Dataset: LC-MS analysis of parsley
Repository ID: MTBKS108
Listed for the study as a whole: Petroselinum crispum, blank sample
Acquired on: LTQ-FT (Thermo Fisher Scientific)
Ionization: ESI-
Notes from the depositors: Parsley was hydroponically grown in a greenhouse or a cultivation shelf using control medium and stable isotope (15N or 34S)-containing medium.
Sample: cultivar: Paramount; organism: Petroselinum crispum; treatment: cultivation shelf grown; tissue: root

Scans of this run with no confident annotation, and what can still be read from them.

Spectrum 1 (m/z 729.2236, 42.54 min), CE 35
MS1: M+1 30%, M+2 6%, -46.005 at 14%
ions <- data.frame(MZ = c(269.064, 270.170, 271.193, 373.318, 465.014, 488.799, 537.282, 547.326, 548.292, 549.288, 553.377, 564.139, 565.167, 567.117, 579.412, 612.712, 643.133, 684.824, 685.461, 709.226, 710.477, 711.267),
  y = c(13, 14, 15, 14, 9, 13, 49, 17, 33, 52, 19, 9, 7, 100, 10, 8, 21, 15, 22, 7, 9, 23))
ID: Tentative composition C32H41O19-. A better scan would help confirm this. Some main peaks are unassigned, so the spectrum may be mixed.

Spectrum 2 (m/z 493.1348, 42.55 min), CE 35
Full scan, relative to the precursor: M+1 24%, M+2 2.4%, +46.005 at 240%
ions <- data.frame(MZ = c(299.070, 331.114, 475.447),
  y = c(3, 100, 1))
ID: Tentative composition C23H25O12-. A better scan would help confirm this. Some main peaks are unassigned, so the spectrum may be mixed.

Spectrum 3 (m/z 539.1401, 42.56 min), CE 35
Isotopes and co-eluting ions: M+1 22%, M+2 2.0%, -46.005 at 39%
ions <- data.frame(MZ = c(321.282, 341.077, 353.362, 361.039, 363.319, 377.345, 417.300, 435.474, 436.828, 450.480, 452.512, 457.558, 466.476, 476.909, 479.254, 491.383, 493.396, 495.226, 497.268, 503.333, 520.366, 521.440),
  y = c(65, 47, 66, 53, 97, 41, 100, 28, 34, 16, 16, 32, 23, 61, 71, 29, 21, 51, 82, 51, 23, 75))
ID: Tentative composition C24H27O14-. Some main peaks are unassigned, so the spectrum may be mixed.

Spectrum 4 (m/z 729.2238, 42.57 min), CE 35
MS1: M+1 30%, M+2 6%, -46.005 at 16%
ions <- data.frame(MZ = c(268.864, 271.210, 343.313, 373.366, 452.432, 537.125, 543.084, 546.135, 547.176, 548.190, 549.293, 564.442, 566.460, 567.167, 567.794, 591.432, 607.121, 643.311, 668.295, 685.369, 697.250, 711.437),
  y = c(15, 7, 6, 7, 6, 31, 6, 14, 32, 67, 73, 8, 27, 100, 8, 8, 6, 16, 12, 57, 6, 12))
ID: Tentative composition C32H41O19-. Some main peaks are unassigned, so the spectrum may be mixed.

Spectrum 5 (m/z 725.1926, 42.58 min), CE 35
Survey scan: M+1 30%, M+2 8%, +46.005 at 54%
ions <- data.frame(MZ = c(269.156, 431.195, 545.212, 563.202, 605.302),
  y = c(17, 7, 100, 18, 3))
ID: Tentative composition C32H37O19-. This ion alone may not settle the call. Some main peaks are unassigned, so the spectrum may be mixed.

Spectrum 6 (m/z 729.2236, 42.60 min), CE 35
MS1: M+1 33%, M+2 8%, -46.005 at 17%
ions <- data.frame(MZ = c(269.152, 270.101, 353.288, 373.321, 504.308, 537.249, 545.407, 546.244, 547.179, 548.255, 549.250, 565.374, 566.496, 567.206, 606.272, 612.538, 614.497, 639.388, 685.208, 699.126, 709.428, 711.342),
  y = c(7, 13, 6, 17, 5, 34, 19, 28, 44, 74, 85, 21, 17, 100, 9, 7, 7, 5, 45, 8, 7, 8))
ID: Tentative composition C32H41O19-. A better scan would help confirm this. Some main peaks are unassigned, so the spectrum may be mixed.

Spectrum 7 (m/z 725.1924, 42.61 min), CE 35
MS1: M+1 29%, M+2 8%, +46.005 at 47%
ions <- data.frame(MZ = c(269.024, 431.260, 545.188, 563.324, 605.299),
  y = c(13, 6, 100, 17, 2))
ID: Tentative composition C32H37O19-.
Peak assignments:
  545.188 C24H33O14- loss of C8H4O5

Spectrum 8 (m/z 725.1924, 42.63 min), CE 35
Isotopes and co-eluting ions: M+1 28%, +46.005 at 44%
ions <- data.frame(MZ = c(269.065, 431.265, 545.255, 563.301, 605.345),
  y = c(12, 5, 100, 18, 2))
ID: Tentative composition C32H37O19-. This ion alone may not settle the call. Some main peaks are unassigned, so the spectrum may be mixed.
